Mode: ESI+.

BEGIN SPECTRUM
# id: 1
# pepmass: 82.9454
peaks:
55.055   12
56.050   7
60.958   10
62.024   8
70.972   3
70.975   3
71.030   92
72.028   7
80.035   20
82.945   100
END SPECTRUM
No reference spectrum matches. No formula scored well. It comes off at 0.3 min.

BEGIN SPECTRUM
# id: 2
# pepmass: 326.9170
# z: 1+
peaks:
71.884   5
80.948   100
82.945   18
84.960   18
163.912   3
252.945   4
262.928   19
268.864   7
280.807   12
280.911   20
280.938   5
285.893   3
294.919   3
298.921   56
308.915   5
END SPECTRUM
Likely inorganic or metal-containing ion. It comes off at 0.3 min.

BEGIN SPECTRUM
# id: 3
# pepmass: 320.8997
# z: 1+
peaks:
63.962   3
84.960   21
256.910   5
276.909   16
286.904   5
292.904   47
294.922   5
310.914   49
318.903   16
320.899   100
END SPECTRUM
Likely inorganic or metal-containing ion. It comes off at 3.0 min.

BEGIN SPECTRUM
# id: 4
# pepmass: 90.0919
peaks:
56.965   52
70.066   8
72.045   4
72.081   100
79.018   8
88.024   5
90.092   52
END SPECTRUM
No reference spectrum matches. No formula scored well. Losses from the precursor: H2O to 72.081. Fragments with one fitting formula: 72.081 C4H10N+. It comes off at 3.9 min.

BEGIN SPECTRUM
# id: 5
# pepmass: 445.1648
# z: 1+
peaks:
95.050   4
105.034   17 C7H5O+
105.070   7 C8H9+
122.036   5
136.858   4
137.060   100 C8H9O2+
161.059   36 C10H9O2+
184.052   5
199.075   25 C13H11O2+
202.078   13 C16H10+•
203.085   24 C16H11+
219.081   5 C16H11O+
231.080   28
248.083   15 C17H12O2+•
259.075   24 C18H11O2+
260.082   14
263.106   13
276.077   8
277.086   4 C18H13O3+
291.101   83
323.127   37
395.340   3
END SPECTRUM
Ion C27H25O6+, likely [M+H]+ of C27H24O6; structure open. It comes off at 7.1 min.

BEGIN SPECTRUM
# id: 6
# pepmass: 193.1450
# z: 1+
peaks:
56.050   23 C3H6N+
59.050   28
68.050   18 C4H6N+
70.066   26 C4H8N+
81.045   22 C4H5N2+
83.061   26 C4H7N2+
95.061   20 C5H7N2+ loss of C5H10N2
97.076   40 C5H9N2+ loss of C5H8N2
109.076   50 C6H9N2+ loss of C4H8N2
110.072   40 C5H8N3+ loss of C5H9N
111.092   45 C6H11N2+ loss of C4H6N2
122.071   20 C6H8N3+ loss of C4H9N
124.087   18 C6H10N3+ loss of C4H7N
134.071   22 C7H8N3+ loss of C3H9N
135.092   23 C8H11N2+ loss of C2H6N2
138.103   19 C7H12N3+ loss of C3H5N
150.102   50 C8H12N3+ loss of C2H5N
151.097   52
152.118   27 C8H14N3+ loss of C2H3N
166.134   18 C9H16N3+ loss of HCN
176.118   33 C10H14N3+ loss of NH3
193.144   100 C10H17N4+ precursor
END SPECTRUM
Ion formula probably C10H17N4+. It comes off at 10.5 min.

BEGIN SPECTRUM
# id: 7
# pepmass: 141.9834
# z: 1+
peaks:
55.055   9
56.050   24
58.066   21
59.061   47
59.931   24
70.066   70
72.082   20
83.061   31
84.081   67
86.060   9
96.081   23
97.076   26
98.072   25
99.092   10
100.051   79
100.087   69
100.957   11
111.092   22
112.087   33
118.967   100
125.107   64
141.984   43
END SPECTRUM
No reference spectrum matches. No formula scored well. It comes off at 10.9 min.

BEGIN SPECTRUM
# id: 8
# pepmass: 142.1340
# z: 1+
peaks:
56.050   34 C3H6N+ loss of C4H10N2
57.045   8 C2H5N2+ loss of C5H11N
59.061   52 C2H7N2+ loss of C5H9N
59.931   33
60.045   8
70.066   66 C4H8N+ loss of C3H8N2
72.081   22 C4H10N+ loss of C3H6N2
83.061   10 C4H7N2+ loss of C3H9N
84.081   51 C5H10N+ loss of C2H6N2
96.081   20 C6H10N+ loss of CH6N2
97.077   11 C5H9N2+ loss of C2H7N
98.072   11 C4H8N3+ loss of C3H8
98.097   11 C6H12N+ loss of CH4N2
99.092   11 C5H11N2+ loss of C2H5N
100.051   75
100.087   56 C4H10N3+ loss of C3H6
111.092   21 C6H11N2+ loss of CH5N
112.087   34 C5H10N3+ loss of C2H6
114.092   9
118.967   100
125.107   45 C7H13N2+ loss of NH3
142.134   47 C7H16N3+ precursor
END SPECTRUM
The ion is C7H16N3+. It comes off at 10.9 min.

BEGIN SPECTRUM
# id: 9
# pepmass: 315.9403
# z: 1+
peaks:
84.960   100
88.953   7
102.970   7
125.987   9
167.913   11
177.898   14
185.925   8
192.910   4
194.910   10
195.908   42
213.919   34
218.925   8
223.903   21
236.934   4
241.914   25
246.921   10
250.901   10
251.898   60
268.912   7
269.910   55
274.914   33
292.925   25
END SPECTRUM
Likely inorganic or metal-containing ion. It comes off at 12.2 min.

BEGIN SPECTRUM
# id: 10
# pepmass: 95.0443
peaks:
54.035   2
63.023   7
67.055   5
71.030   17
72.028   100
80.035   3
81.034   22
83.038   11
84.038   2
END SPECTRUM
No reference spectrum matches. No formula scored well. It comes off at 12.5 min.

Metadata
Acquired on: Q Exactive Plus
Study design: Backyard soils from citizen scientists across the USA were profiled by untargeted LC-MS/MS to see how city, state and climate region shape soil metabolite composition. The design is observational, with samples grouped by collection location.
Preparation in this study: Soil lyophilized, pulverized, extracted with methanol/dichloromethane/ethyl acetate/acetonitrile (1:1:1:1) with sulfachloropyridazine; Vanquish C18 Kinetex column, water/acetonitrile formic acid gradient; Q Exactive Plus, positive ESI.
This injection: setting: city: Ladera Ranch; material: backyard soil; method: C18 reverse phase, positive mode, Q Exactive Plus; extract: methanol/dichloromethane/ethyl acetate/acetonitrile 1:1:1:1; state: CA
Dataset: Universtiy of Oklahoma USA soils 2019
Tags: soil, citizen science
Repository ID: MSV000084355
